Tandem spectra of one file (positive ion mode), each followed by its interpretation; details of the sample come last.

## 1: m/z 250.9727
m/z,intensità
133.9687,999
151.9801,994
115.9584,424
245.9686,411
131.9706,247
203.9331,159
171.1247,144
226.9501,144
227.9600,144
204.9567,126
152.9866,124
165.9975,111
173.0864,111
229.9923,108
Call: Reads as inorganic or metal-containing ion. Eluted at 11.2 min.

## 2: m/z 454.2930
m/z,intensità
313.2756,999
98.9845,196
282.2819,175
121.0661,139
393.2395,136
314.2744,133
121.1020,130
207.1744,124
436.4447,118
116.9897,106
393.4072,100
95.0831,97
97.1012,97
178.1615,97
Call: Composition C21H45NO7P+; not identified further. Eluted at 11.8 min.

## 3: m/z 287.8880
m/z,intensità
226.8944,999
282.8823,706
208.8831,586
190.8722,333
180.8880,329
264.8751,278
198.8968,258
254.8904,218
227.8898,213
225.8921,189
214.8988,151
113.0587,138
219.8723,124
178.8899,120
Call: Reads as inorganic or metal-containing ion. Eluted at 10.4 min.

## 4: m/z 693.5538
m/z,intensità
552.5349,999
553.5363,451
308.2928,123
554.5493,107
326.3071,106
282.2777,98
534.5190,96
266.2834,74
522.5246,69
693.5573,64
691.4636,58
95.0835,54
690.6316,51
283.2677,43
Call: Probably PE-Cer 35:0;O3, C37H77N2O7P, as [M+H]+. Eluted at 12.2 min.
Peak assignments: 266.2834 C18H36N+; 282.2777 C18H36NO+; 308.2928 C20H38NO+; 552.5349 C35H70NO3+; 554.5493 C35H72NO3+; 693.5573 C37H78N2O7P+ precursor

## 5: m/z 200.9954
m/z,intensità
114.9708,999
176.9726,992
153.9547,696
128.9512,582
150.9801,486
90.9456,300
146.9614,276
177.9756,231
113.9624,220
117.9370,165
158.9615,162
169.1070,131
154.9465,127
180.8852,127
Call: Reads as inorganic or metal-containing ion. Eluted at 10.5 min.

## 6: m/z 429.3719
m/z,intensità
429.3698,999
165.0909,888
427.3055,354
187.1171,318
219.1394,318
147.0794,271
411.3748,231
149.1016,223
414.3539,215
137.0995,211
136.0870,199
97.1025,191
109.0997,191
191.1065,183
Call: Best ion formula, uncertain: C29H49O2+. Eluted at 11.9 min.

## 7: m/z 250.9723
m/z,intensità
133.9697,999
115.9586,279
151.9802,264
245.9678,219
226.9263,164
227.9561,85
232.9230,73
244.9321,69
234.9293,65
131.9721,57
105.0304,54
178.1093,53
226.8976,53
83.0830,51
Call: Reads as inorganic or metal-containing ion. Eluted at 12.9 min.

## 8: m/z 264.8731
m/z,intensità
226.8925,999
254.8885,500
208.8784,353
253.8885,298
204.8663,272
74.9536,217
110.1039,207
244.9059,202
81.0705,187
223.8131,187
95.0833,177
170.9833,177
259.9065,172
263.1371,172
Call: Reads as inorganic or metal-containing ion. Eluted at 10.8 min.

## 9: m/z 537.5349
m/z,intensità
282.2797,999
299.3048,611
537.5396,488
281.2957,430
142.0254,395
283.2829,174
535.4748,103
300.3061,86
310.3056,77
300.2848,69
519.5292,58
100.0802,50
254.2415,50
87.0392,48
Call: Best ion formula, uncertain: C34H69N2O2+. This scan alone may not settle the call. Eluted at 11.7 min.

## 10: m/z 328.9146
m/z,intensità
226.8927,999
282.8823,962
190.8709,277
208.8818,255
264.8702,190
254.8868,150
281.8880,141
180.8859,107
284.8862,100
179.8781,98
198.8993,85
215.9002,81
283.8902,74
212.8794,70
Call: Reads as inorganic or metal-containing ion. Eluted at 10.3 min.

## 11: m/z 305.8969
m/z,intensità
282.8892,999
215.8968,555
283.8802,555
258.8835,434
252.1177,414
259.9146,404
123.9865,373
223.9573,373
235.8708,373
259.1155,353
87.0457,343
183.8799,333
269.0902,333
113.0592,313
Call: Reads as inorganic or metal-containing ion. Eluted at 12.8 min.

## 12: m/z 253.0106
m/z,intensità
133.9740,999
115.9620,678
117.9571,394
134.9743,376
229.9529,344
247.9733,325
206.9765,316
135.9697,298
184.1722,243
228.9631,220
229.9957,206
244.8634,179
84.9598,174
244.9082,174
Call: Reads as inorganic or metal-containing ion. Eluted at 12.7 min.

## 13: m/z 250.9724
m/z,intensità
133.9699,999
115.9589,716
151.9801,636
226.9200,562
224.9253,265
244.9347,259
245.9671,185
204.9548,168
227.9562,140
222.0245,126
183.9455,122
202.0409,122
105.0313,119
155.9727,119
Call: Reads as inorganic or metal-containing ion. Eluted at 10.4 min.

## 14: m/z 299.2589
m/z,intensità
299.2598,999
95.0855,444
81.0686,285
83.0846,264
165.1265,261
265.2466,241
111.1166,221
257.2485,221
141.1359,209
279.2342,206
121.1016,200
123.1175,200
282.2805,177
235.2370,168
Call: Mass differences fit C2H2O to 257.2485. Fragments with one fitting formula: 111.1166 C8H15+, 95.0855 C7H11+, 83.0846 C6H11+. Eluted at 11.9 min.

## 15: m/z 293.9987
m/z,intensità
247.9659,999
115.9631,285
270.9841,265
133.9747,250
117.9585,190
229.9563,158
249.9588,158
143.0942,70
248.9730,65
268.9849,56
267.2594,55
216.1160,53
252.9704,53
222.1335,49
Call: Reads as inorganic or metal-containing ion. Eluted at 12.6 min.

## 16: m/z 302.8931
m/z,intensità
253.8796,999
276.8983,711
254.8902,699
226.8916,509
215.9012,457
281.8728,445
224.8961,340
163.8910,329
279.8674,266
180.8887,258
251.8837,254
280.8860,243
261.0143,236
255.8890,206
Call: Reads as inorganic or metal-containing ion. Eluted at 10.7 min.

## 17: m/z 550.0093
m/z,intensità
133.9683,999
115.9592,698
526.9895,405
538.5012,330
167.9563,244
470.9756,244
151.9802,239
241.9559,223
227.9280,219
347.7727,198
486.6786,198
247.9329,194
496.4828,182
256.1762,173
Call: Reads as inorganic or metal-containing ion. Eluted at 12.9 min.

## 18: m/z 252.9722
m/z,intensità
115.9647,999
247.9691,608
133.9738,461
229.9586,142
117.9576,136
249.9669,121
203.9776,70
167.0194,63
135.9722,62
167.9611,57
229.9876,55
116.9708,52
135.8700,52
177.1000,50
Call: Reads as inorganic or metal-containing ion. Eluted at 12.6 min.

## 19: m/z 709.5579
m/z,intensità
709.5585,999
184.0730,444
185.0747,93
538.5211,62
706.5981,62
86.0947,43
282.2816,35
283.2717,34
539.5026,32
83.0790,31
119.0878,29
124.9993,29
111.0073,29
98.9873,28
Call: Fragments with one fitting formula: 111.0073 C5H3O3+. Eluted at 11.8 min.

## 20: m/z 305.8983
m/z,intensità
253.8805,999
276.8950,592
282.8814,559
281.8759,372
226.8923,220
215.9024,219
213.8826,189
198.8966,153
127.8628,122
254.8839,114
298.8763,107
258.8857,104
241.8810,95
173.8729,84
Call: Reads as inorganic or metal-containing ion. Eluted at 10.8 min.

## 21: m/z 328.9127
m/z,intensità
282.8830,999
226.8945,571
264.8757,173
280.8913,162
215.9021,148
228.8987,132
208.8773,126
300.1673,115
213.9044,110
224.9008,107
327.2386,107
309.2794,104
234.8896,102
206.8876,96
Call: Reads as inorganic or metal-containing ion. Eluted at 12.8 min.

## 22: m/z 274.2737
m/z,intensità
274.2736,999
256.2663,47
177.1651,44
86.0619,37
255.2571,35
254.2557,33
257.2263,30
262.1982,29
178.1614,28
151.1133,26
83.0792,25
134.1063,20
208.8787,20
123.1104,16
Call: Composition C16H36NO2+; not identified further. This scan alone may not settle the call. Eluted at 11.6 min.

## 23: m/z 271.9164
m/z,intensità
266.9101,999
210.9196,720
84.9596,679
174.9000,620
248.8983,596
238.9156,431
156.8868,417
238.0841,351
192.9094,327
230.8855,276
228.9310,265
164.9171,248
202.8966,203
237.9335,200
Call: Reads as inorganic or metal-containing ion. Eluted at 10.3 min.

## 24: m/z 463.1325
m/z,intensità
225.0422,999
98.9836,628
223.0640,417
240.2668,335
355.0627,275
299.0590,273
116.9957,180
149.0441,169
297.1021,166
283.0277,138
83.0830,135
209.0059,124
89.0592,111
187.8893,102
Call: Fragments with one fitting formula: 149.0441 C5H9O5+, 89.0592 C4H9O2+. Eluted at 11.9 min.

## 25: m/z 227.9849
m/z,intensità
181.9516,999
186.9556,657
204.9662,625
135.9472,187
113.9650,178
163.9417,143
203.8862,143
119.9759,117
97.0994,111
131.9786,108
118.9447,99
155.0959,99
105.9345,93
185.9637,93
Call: Reads as inorganic or metal-containing ion. Eluted at 13.0 min.

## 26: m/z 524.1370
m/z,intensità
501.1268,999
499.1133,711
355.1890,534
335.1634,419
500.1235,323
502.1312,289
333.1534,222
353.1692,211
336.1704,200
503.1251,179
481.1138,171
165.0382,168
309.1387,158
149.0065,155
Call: Unknown. Eluted at 10.7 min.

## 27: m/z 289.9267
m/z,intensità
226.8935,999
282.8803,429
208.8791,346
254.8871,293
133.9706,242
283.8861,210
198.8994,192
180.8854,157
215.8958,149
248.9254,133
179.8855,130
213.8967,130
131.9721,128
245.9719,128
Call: Reads as inorganic or metal-containing ion. Eluted at 10.3 min.

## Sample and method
Sample origin: Homo sapiens
Acquired on: maXis
Study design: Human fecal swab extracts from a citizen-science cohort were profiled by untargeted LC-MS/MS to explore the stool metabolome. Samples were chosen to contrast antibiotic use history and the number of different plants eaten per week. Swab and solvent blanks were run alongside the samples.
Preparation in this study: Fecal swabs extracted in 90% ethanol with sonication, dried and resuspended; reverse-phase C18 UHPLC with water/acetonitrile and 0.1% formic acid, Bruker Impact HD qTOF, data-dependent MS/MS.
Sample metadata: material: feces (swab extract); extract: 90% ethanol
Project: AMG 500 09202016
